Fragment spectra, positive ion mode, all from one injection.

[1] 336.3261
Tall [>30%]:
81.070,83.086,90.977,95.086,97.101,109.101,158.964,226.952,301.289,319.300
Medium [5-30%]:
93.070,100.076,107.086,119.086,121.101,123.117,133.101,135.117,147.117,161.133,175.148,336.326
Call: Fragments with one fitting formula: 135.117 C10H15+, 133.101 C10H13+, 123.117 C9H15+, 121.101 C9H13+, 119.086 C9H11+, 109.101 C8H13+, 107.086 C8H11+, 100.076 C5H10NO+, 97.101 C7H13+, 95.086 C7H11+, 93.070 C7H9+, 83.086 C6H11+, 81.070 C6H9+. Retention time: 12.2 min.

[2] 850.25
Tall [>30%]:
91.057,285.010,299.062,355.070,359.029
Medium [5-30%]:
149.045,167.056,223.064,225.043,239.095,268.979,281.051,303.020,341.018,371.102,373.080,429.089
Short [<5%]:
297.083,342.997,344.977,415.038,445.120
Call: Reads as siloxane background ion. Confidence 0.95. Retention time: 11.7 min.

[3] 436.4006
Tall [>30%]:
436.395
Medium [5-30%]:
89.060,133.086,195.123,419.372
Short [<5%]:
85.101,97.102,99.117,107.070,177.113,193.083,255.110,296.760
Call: Fragments with one fitting formula: 133.086 C6H13O3+, 107.070 C4H11O3+, 89.060 C4H9O2+, 85.101 C6H13+. Retention time: 11.9 min.

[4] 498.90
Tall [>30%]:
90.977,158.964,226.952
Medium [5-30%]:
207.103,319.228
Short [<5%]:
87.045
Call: Reads as salt cluster ion (C7H3O10F6Na6+). Confidence 0.96. Retention time: 12.1 min.

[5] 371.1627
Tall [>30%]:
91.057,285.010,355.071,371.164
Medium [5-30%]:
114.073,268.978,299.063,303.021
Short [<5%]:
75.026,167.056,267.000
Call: Reads as siloxane background ion. Confidence 0.95. Retention time: 12.0 min.

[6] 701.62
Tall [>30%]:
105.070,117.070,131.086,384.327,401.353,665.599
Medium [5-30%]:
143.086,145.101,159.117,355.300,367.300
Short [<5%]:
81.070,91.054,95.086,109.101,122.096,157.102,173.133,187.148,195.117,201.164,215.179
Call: Fragments with one fitting formula: 159.117 C12H15+, 145.101 C11H13+, 143.086 C11H11+, 131.086 C10H11+, 117.070 C9H9+, 105.070 C8H9+. Retention time: 12.1 min.

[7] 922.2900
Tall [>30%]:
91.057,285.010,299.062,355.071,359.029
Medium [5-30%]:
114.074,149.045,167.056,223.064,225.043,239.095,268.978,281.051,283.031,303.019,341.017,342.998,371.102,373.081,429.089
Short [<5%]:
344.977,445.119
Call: Reads as siloxane background ion. Confidence 0.95. Retention time: 12.0 min.

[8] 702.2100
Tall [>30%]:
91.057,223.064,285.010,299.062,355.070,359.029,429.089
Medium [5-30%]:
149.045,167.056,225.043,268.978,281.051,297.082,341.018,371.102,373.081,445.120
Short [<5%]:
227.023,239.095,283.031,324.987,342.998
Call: Reads as siloxane background ion. Confidence 0.95. Retention time: 12.0 min.

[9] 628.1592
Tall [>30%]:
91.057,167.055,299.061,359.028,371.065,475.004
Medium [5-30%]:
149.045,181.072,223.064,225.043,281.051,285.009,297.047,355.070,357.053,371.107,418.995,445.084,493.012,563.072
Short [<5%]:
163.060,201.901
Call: Reads as siloxane background ion. Confidence 0.95. Retention time: 12.1 min.

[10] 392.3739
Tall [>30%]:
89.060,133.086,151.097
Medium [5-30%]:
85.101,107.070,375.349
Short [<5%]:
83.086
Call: Fragments with one fitting formula: 151.097 C6H15O4+, 133.086 C6H13O3+, 107.070 C4H11O3+, 89.060 C4H9O2+, 85.101 C6H13+. Retention time: 11.9 min.

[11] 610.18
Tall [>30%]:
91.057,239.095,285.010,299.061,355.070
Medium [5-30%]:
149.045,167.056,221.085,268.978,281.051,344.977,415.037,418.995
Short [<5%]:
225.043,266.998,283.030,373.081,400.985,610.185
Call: Reads as siloxane background ion. Confidence 0.95. Retention time: 12.2 min.

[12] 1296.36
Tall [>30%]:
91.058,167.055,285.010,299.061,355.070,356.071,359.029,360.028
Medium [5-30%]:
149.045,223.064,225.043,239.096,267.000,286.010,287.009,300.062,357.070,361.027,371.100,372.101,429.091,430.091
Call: Reads as siloxane background ion. Confidence 0.95. Retention time: 12.1 min.

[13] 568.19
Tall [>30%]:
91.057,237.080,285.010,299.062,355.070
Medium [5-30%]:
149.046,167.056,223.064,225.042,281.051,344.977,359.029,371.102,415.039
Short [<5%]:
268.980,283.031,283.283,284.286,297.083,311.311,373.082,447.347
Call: Reads as siloxane background ion. Confidence 0.95. Retention time: 11.8 min.

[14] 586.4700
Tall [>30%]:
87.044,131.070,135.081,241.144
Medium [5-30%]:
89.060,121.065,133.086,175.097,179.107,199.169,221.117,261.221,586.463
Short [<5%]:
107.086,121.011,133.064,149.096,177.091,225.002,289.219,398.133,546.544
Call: Fragments with one fitting formula: 135.081 C9H11O+, 133.086 C6H13O3+, 131.070 C6H11O3+, 121.065 C8H9O+, 89.060 C4H9O2+, 87.044 C4H7O2+. Retention time: 12.0 min.

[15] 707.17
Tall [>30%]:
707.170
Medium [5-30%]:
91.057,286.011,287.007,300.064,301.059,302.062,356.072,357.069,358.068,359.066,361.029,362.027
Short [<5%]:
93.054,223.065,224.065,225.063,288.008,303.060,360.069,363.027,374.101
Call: Fragments with one fitting formula: 93.054 C3H9O3+. Retention time: 12.0 min.

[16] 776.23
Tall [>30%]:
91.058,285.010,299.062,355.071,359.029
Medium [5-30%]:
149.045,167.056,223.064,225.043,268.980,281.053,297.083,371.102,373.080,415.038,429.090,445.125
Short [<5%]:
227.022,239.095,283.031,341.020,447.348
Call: Reads as siloxane background ion. Confidence 0.95. Retention time: 11.7 min.

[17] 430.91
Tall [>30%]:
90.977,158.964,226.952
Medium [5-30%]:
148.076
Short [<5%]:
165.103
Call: Reads as inorganic or metal-containing ion. Confidence 0.80. Retention time: 11.8 min.

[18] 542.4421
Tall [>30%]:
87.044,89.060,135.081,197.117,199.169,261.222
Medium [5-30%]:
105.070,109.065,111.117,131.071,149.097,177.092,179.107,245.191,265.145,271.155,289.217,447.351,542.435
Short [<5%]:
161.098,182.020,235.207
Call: Fragments with one fitting formula: 135.081 C9H11O+, 131.071 C6H11O3+, 111.117 C8H15+, 109.065 C7H9O+, 105.070 C8H9+, 89.060 C4H9O2+, 87.044 C4H7O2+. Retention time: 12.0 min.

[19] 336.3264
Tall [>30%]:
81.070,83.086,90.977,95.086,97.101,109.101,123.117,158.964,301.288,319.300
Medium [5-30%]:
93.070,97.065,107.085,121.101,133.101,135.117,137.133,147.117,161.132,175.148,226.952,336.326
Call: Fragments with one fitting formula: 137.133 C10H17+, 135.117 C10H15+, 133.101 C10H13+, 123.117 C9H15+, 121.101 C9H13+, 109.101 C8H13+, 107.085 C8H11+, 97.101 C7H13+, 97.065 C6H9O+, 95.086 C7H11+, 93.070 C7H9+, 83.086 C6H11+, 81.070 C6H9+. Retention time: 11.8 min.

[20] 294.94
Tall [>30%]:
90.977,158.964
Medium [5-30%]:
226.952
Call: Reads as inorganic or metal-containing ion. Confidence 0.80. Retention time: 11.9 min.

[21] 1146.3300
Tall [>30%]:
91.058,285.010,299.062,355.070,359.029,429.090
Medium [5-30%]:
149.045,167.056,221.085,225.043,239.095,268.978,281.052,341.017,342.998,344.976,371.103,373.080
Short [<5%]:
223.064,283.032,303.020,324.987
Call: Reads as siloxane background ion. Confidence 0.95. Retention time: 12.2 min.

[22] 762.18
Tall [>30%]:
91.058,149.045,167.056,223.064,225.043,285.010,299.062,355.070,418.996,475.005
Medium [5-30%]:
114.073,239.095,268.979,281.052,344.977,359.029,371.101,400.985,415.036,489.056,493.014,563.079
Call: Reads as siloxane background ion. Confidence 0.95. Retention time: 12.1 min.

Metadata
Source given for the study: environmental samples
Mass spectrometer: Q Exactive
This injection: material: reef seawater dissolved organic matter (PPL extract); extract: solid-phase extraction (PPL); setting: coral reef, Moorea
Dataset: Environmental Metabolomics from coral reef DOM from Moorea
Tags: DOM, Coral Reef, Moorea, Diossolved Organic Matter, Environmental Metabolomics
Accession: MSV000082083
